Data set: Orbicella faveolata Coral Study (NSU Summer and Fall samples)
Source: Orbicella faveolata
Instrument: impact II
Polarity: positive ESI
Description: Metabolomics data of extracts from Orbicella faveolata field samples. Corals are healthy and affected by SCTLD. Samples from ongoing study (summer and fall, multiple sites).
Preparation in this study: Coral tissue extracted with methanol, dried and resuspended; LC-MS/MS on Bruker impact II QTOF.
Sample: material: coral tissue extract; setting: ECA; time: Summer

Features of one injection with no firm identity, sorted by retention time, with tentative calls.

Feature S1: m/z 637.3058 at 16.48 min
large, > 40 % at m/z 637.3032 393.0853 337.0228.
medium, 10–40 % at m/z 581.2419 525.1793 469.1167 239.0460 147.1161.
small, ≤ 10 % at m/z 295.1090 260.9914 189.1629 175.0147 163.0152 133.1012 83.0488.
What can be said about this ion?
[M+H]+ of C33H50O8P2; best candidate, uncertain: CC(C)(C)c1ccc(OP2(=O)OCC3(CO2)COP(=O)(Oc2ccc(C(C)(C)C)cc2C(C)(C)C)OC3)c(C(C)(C)C)c1. Estimated probability 0.63.
Peak assignments: 637.3032 C33H51O8P2+ (precursor); 581.2419 C29H43O8P2+; 525.1793 C25H35O8P2+; 469.1167 C21H27O8P2+; 393.0853 C15H23O8P2+; 239.0460 C11H12O4P+; 189.1629 C14H21+; 163.0152 C5H8O4P+; 147.1161 C11H15+; 83.0488 C5H7O+
Structure candidates for C33H50O8P2 [M+H]+, most likely first: CC(C)(C)c1ccc(OP2(=O)OCC3(CO2)COP(=O)(Oc2ccc(C(C)(C)C)cc2C(C)(C)C)OC3)c(C(C)(C)C)c1 0.63; something else 0.37

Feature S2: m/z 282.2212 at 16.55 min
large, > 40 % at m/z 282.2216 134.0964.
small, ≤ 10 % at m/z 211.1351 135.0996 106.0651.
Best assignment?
[M+H]+ of C20H27N; best candidate, uncertain: N-phenyl-4-(2,4,4-trimethylpentan-2-yl)aniline, CC(C)(C)CC(C)(C)c1ccc(Nc2ccccc2)cc1. Likely class: Benzene and substituted derivatives. Estimated probability 0.58.
Peak assignments: 282.2216 C20H28N+ (precursor); 211.1351 C15H17N+•; 134.0964 C9H12N+
Structure candidates for C20H27N [M+H]+, most likely first: N-phenyl-4-(2,4,4-trimethylpentan-2-yl)aniline, CC(C)(C)CC(C)(C)c1ccc(Nc2ccccc2)cc1 0.58; DBDPA, CC(C)(C)c1ccc(Nc2ccc(C(C)(C)C)cc2)cc1 0.10; 4-(2-methylheptan-2-yl)-N-phenylaniline, CCCCCC(C)(C)c1ccc(Nc2ccccc2)cc1 0.06; something else 0.26

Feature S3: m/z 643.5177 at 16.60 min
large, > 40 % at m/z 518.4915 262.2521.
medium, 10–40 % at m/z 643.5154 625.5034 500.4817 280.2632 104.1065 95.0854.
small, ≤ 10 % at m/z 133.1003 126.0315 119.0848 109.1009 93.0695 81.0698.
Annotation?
Ion C36H72N2O5P+, likely [M+H]+ of C36H71N2O5P; structure open. Estimated probability 0.72.
Peak assignments: 643.5154 C36H72N2O5P+ (precursor); 625.5034 C36H70N2O4P+; 518.4915 C34H64NO2+; 500.4817 C34H62NO+; 280.2632 C18H34NO+; 262.2521 C18H32N+; 133.1003 C10H13+; 126.0315 C2H9NO3P+; 119.0848 C9H11+; 109.1009 C8H13+; 104.1065 C5H14NO+; 95.0854 C7H11+; 93.0695 C7H9+; 81.0698 C6H9+
Structure candidates for C36H71N2O5P [M+H]+, most likely first: CCCCCCCCCC=CCCC=CC(O)C(COP(=O)(O)CCN)NC(=O)CCCCCCCCCCCCCCC 0.57; something else 0.43

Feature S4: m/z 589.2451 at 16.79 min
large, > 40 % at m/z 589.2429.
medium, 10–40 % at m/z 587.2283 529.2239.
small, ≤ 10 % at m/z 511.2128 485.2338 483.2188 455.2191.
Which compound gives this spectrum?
Best ion formula, uncertain: C35H33N4O5+.

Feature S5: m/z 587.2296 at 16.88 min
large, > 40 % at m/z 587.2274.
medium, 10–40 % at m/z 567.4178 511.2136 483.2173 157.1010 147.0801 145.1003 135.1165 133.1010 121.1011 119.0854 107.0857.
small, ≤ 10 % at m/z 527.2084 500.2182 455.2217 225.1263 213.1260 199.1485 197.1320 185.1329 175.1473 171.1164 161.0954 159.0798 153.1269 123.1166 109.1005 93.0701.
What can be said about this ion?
Best ion formula, uncertain: C25H40NaO14+. A better scan would help confirm this. Estimated probability 0.72.
Peak assignments: 587.2274 C25H40NaO14+ (precursor); 527.2084 C23H36NaO12+; 500.2182 C22H37NaO11+•; 483.2173 C22H36NaO10+; 455.2217 C21H36NaO9+; 225.1263 C16H17O+; 213.1260 C15H17O+; 197.1320 C15H17+; 175.1473 C13H19+; 171.1164 C13H15+; 161.0954 C11H13O+; 159.0798 C11H11O+; 157.1010 C12H13+; 153.1269 C10H17O+; 147.0801 C10H11O+; 145.1003 C11H13+; 135.1165 C10H15+; 133.1010 C10H13+; 123.1166 C9H15+; 121.1011 C9H13+; 119.0854 C9H11+; 109.1005 C8H13+; 107.0857 C8H11+; 93.0701 C7H9+

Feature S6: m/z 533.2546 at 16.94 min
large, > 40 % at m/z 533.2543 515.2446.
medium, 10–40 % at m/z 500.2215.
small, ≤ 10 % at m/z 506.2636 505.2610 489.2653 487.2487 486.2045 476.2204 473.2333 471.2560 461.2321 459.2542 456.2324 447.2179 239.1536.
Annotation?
Ion C33H33N4O3+, likely [M+H]+ of C33H32N4O3; structure open. Likely class: Tetrapyrroles and derivatives. Estimated probability 0.80.
Peak assignments: 533.2543 C33H33N4O3+ (precursor); 515.2446 C33H31N4O2+; 500.2215 C32H28N4O2+•; 487.2487 C32H31N4O+

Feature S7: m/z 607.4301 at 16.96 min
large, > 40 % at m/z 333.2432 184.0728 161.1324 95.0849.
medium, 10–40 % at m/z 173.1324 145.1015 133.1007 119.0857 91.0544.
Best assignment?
Small ions: 173.1324 C13H17+, 161.1324 C12H17+, 145.1015 C11H13+, 133.1007 C10H13+, 119.0857 C9H11+, 95.0849 C7H11+, 91.0544 C7H7+. Often a marker: 91.0544 (benzyl or tropylium); isomers are possible. No confident formula. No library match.

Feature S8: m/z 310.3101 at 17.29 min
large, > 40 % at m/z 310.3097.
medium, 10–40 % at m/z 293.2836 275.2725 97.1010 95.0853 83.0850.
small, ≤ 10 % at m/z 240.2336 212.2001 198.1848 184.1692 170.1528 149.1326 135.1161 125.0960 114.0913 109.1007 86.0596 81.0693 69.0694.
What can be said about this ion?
Tentatively the lipid FA 20:1 amide (C20H39NO, [M+H]+). Estimated probability 0.50.
Peak assignments: 310.3097 C20H40NO+ (precursor); 293.2836 C20H37O+; 275.2725 C20H35+; 212.2001 C13H26NO+; 198.1848 C12H24NO+; 184.1692 C11H22NO+; 170.1528 C10H20NO+; 149.1326 C11H17+; 135.1161 C10H15+; 125.0960 C8H13O+; 114.0913 C6H12NO+; 109.1007 C8H13+; 97.1010 C7H13+; 95.0853 C7H11+; 86.0596 C4H8NO+; 83.0850 C6H11+; 81.0693 C6H9+; 69.0694 C5H9+

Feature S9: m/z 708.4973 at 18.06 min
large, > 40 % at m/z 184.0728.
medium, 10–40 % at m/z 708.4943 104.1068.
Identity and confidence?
Probably LPC 32:6, C40H70NO7P, as [M+H]+. Estimated probability 0.80.
Peak assignments: 708.4943 C40H71NO7P+ (precursor); 104.1068 C5H14NO+

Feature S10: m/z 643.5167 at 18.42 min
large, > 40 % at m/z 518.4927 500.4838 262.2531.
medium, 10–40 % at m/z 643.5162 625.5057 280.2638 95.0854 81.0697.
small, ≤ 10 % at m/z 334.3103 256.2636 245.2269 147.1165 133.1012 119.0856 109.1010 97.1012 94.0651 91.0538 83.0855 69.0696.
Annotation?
Ion C36H72N2O5P+, likely [M+H]+ of C36H71N2O5P; structure open. Estimated probability 0.73.
Peak assignments: 643.5162 C36H72N2O5P+ (precursor); 625.5057 C36H70N2O4P+; 518.4927 C34H64NO2+; 334.3103 C22H40NO+; 280.2638 C18H34NO+; 262.2531 C18H32N+; 256.2636 C16H34NO+; 133.1012 C10H13+; 119.0856 C9H11+; 109.1010 C8H13+; 97.1012 C7H13+; 95.0854 C7H11+; 94.0651 C6H8N+; 91.0538 C7H7+; 83.0855 C6H11+; 81.0697 C6H9+; 69.0696 C5H9+
Structure candidates for C36H71N2O5P [M+H]+, most likely first: CCCCCCCCCC=CCCC=CC(O)C(COP(=O)(O)CCN)NC(=O)CCCCCCCCCCCCCCC 0.57; something else 0.43

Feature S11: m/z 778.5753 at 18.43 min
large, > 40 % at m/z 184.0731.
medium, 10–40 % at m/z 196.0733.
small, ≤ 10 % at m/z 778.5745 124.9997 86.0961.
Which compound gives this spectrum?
Best ion formula, uncertain: C45H81NO7P+.
Peak assignments: 778.5745 C45H81NO7P+ (precursor); 196.0733 C6H15NO4P+

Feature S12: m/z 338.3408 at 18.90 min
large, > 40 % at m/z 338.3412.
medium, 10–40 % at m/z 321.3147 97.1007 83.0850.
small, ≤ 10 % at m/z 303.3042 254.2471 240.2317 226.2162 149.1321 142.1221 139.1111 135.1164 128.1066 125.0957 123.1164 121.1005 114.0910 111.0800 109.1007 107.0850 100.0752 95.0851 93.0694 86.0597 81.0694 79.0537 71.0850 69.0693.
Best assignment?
Ion C22H44NO+, likely [M+H]+ of C22H43NO; structure open. Likely class: Fatty Acyls. Estimated probability 0.95.
Peak assignments: 338.3412 C22H44NO+ (precursor); 321.3147 C22H41O+; 303.3042 C22H39+; 254.2471 C16H32NO+; 240.2317 C15H30NO+; 226.2162 C14H28NO+; 149.1321 C11H17+; 142.1221 C8H16NO+; 139.1111 C9H15O+; 135.1164 C10H15+; 128.1066 C7H14NO+; 125.0957 C8H13O+; 123.1164 C9H15+; 121.1005 C9H13+; 114.0910 C6H12NO+; 111.0800 C7H11O+; 109.1007 C8H13+; 107.0850 C8H11+; 100.0752 C5H10NO+; 97.1007 C7H13+; 95.0851 C7H11+; 93.0694 C7H9+; 86.0597 C4H8NO+; 83.0850 C6H11+; 81.0694 C6H9+; 79.0537 C6H7+; 71.0850 C5H11+; 69.0693 C5H9+

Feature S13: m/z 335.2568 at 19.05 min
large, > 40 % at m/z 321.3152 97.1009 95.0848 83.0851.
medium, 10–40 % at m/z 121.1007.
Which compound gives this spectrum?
Composition C21H35O3+; not identified further. A better scan would help confirm this. Estimated probability 0.98.
Peak assignments: 121.1007 C9H13+; 97.1009 C7H13+; 95.0848 C7H11+; 83.0851 C6H11+
Structure candidates for C21H34O3 [M+H]+, most likely first: 3-[(Z)-hexadec-7-enyl]-4-methylfuran-2,5-dione, CCCCCCCCC=CCCCCCCC1=C(C)C(=O)OC1=O 0.06; CCCC(C)CC(C)CC(C)C=C(C)c1oc(=O)c(C)c(O)c1C 0.05; something else 0.89

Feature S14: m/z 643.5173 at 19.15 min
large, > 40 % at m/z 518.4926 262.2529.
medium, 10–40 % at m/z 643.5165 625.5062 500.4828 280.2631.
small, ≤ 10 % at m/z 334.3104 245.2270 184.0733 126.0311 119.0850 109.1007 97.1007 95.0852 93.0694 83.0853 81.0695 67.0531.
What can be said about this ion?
Ion C36H72N2O5P+, likely [M+H]+ of C36H71N2O5P; structure open. Estimated probability 0.73.
Peak assignments: 643.5165 C36H72N2O5P+ (precursor); 625.5062 C36H70N2O4P+; 518.4926 C34H64NO2+; 500.4828 C34H62NO+; 334.3104 C22H40NO+; 280.2631 C18H34NO+; 262.2529 C18H32N+; 126.0311 C2H9NO3P+; 119.0850 C9H11+; 109.1007 C8H13+; 97.1007 C7H13+; 95.0852 C7H11+; 93.0694 C7H9+; 83.0853 C6H11+; 81.0695 C6H9+
Structure candidates for C36H71N2O5P [M+H]+, most likely first: CCCCCCCCCC=CCCC=CC(O)C(COP(=O)(O)CCN)NC(=O)CCCCCCCCCCCCCCC 0.57; something else 0.43

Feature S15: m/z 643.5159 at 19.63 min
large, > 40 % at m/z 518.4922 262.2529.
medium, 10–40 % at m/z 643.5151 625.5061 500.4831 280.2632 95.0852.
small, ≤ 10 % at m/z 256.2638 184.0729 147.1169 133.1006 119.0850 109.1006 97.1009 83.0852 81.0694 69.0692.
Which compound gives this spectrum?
Ion C36H72N2O5P+, likely [M+H]+ of C36H71N2O5P; structure open. Estimated probability 0.73.
Peak assignments: 643.5151 C36H72N2O5P+ (precursor); 625.5061 C36H70N2O4P+; 518.4922 C34H64NO2+; 500.4831 C34H62NO+; 280.2632 C18H34NO+; 262.2529 C18H32N+; 256.2638 C16H34NO+; 133.1006 C10H13+; 119.0850 C9H11+; 109.1006 C8H13+; 97.1009 C7H13+; 95.0852 C7H11+; 83.0852 C6H11+; 81.0694 C6H9+; 69.0692 C5H9+
Structure candidates for C36H71N2O5P [M+H]+, most likely first: CCCCCCCCCC=CCCC=CC(O)C(COP(=O)(O)CCN)NC(=O)CCCCCCCCCCCCCCC 0.57; something else 0.43

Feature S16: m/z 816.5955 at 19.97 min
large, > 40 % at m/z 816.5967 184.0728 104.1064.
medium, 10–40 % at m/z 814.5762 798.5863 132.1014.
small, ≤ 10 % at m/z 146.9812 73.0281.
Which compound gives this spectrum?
Precursor loses H2O to 798.5863. Small ions: 104.1064 C5H14NO+. Often a marker: 104.1064 (choline); isomers are possible. No confident formula. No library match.

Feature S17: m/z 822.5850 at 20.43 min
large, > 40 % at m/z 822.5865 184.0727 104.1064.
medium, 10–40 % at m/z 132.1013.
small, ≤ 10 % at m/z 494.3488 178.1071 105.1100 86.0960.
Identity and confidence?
Small ions: 104.1064 C5H14NO+, 86.0960 C5H12N+. Often a marker: 104.1064 (choline); isomers are possible. No confident formula. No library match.

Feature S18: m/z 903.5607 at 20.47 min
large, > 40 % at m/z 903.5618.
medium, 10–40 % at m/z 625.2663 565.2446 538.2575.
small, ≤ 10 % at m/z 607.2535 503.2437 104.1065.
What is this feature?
[M+H]+ of C55H74N4O7; a weak lead is C=Cc1c(C)c2cc3nc(c4c5nc(cc6[nH]c(cc1[nH]2)c(C)c6CC)C(C)=C5C(=O)OC4(O)C(=O)OC)C(CCC(=O)OCC=C(C)CCCC(C)CCCC(C)CCCC(C)C)C3C or something close to it. Likely class: Tetrapyrroles and derivatives. Estimated probability 0.63.
Peak assignments: 903.5618 C55H75N4O7+ (precursor); 625.2663 C35H37N4O7+; 607.2535 C35H35N4O6+; 565.2446 C33H33N4O5+; 538.2575 C34H36NO5+; 104.1065 C5H14NO+
Structure candidates for C55H74N4O7 [M+H]+, most likely first: C=Cc1c(C)c2cc3nc(c4c5nc(cc6[nH]c(cc1[nH]2)c(C)c6CC)C(C)=C5C(=O)OC4(O)C(=O)OC)C(CCC(=O)OCC=C(C)CCCC(C)CCCC(C)CCCC(C)C)C3C 0.63; something else 0.37

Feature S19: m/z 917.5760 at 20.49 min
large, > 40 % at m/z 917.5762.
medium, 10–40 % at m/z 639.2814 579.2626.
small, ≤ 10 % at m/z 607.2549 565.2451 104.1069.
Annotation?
[M+H]+ of C56H76N4O7; a weak lead is C=Cc1c(C)c2cc3nc(c4c5nc(cc6[nH]c(cc1[nH]2)c(C)c6CC)C(C)=C5C(=O)OC4(OC)C(=O)OC)C(CCC(=O)OCC=C(C)CCCC(C)CCCC(C)CCCC(C)C)C3C or something close to it. Likely class: Tetrapyrroles and derivatives. Estimated probability 0.51.
Peak assignments: 917.5762 C56H77N4O7+ (precursor); 639.2814 C36H39N4O7+; 607.2549 C35H35N4O6+; 579.2626 C36H37NO6+•; 565.2451 C33H33N4O5+; 104.1069 C5H14NO+
Structure candidates for C56H76N4O7 [M+H]+, most likely first: C=Cc1c(C)c2cc3nc(c4c5nc(cc6[nH]c(cc1[nH]2)c(C)c6CC)C(C)=C5C(=O)OC4(OC)C(=O)OC)C(CCC(=O)OCC=C(C)CCCC(C)CCCC(C)CCCC(C)C)C3C 0.41; C=Cc1c2[nH]c(c1C)C=C1N=C(C(=C(O)C(=O)OC)C3=NC(=CC4=NC(=C2)C(C)=C4CC)C(C)=C3C(=O)OC)C(CCC(=O)OCC=C(C)CCCC(C)CCCC(C)CCCC(C)C)C1C 0.27; something else 0.32
